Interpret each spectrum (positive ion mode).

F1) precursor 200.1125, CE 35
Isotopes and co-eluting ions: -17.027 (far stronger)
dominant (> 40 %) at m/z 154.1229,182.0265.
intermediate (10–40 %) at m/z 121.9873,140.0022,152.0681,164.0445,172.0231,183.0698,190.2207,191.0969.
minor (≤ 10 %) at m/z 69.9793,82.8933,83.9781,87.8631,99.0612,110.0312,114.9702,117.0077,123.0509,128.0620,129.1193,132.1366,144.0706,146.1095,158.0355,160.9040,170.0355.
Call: Best ion formula, uncertain: C6H18NO6+. This ion alone may not settle the call. Some main peaks are unassigned, so the spectrum may be mixed. It comes off at 12.3 min.

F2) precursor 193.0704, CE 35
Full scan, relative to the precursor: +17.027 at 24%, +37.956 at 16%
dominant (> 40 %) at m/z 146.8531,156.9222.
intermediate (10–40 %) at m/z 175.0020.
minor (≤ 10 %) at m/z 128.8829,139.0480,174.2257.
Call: Best ion formula, uncertain: C7H13O6+. A better scan would help confirm this. Some main peaks are unassigned, so the spectrum may be mixed. It comes off at 13.4 min.

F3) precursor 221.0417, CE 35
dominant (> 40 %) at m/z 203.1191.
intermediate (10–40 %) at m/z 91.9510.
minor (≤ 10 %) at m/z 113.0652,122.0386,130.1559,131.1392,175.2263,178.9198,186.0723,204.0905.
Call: Best ion formula, uncertain: C6H14KO6+. This ion alone may not settle the call. Some main peaks are unassigned, so the spectrum may be mixed. It comes off at 12.2 min.

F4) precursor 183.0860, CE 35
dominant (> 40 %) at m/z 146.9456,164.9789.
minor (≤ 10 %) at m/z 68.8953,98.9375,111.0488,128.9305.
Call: Best ion formula, uncertain: C6H15O6+. A better scan would help confirm this. Some main peaks are unassigned, so the spectrum may be mixed. The spectrum may be mixed. It comes off at 12.8 min.

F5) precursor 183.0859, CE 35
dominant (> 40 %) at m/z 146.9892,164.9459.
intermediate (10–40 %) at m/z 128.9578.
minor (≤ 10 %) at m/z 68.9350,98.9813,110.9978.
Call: Best ion formula, uncertain: C6H15O6+. A better scan would help confirm this. Some main peaks are unassigned, so the spectrum may be mixed. The spectrum may be mixed. It comes off at 12.2 min.

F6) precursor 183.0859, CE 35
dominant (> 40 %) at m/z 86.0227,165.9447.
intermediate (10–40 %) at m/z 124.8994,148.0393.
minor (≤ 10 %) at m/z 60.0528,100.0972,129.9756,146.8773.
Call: Best ion formula, uncertain: C6H15O6+. A better scan would help confirm this. Some main peaks are unassigned, so the spectrum may be mixed. The spectrum may be mixed. It comes off at 12.3 min.

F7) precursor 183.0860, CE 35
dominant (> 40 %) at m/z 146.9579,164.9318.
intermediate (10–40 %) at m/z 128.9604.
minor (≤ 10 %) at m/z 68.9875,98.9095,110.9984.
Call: Best ion formula, uncertain: C6H15O6+. Some main peaks are unassigned, so the spectrum may be mixed. The spectrum may be mixed. It comes off at 12.7 min.

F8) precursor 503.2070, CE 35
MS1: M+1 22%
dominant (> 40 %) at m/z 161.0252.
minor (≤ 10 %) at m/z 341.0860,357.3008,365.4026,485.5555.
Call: Tentative formulas, best first: C29H29F2N4S+ (score 0.19, explains 65%). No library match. It comes off at 12.9 min.

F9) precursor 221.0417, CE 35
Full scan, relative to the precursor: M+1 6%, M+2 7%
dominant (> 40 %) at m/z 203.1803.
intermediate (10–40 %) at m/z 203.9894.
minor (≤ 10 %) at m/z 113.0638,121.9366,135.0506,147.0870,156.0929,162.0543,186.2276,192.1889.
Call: Best ion formula, uncertain: C6H14KO6+. This ion alone may not settle the call. Some main peaks are unassigned, so the spectrum may be mixed. It comes off at 12.2 min.

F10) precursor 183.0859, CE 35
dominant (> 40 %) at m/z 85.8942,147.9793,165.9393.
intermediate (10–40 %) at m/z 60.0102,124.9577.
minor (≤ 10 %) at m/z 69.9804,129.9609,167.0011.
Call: Best ion formula, uncertain: C6H15O6+. A better scan would help confirm this. Some main peaks are unassigned, so the spectrum may be mixed. The spectrum may be mixed. It comes off at 12.3 min.

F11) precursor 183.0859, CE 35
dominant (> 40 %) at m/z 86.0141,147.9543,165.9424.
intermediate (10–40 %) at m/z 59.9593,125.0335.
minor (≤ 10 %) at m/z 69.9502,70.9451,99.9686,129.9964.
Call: Best ion formula, uncertain: C6H15O6+. A better scan would help confirm this. Some main peaks are unassigned, so the spectrum may be mixed. The spectrum may be mixed. It comes off at 12.3 min.

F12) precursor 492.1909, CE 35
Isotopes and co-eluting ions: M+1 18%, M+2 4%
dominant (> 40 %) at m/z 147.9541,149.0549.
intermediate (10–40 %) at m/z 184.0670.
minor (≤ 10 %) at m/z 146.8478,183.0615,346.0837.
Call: No formula scored well. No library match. It comes off at 12.2 min.

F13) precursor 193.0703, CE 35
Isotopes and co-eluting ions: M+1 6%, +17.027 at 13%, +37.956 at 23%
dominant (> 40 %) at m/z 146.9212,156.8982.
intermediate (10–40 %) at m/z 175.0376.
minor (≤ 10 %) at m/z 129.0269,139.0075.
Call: Best ion formula, uncertain: C7H13O6+. A better scan would help confirm this. Some main peaks are unassigned, so the spectrum may be mixed. It comes off at 13.4 min.

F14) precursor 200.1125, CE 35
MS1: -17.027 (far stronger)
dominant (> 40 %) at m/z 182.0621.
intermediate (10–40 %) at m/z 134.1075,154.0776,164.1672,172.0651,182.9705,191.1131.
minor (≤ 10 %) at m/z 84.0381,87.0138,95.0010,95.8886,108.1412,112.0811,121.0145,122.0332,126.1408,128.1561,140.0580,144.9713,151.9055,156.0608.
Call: Best ion formula, uncertain: C6H18NO6+. This ion alone may not settle the call. Some main peaks are unassigned, so the spectrum may be mixed. It comes off at 12.3 min.

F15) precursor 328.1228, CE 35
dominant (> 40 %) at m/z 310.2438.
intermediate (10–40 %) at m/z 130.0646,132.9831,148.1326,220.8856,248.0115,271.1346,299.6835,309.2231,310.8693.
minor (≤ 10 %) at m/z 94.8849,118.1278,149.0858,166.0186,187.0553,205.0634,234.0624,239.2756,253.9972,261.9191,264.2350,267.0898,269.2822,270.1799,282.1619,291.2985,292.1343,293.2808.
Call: No formula scored well. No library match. It comes off at 12.2 min.

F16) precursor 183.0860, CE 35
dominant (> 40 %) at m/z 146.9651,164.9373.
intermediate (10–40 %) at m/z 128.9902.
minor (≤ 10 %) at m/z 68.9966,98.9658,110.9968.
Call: Best ion formula, uncertain: C6H15O6+. A better scan would help confirm this. Some main peaks are unassigned, so the spectrum may be mixed. The spectrum may be mixed. It comes off at 12.2 min.

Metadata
Listed for the study as a whole: Petroselinum crispum, blank sample
MS platform: LTQ-FT (Thermo Fisher Scientific)
Sample: cultivar: Paramount; organism: Petroselinum crispum; treatment: greenhouse grown; tissue: shoot
Study: LC-MS analysis of parsley
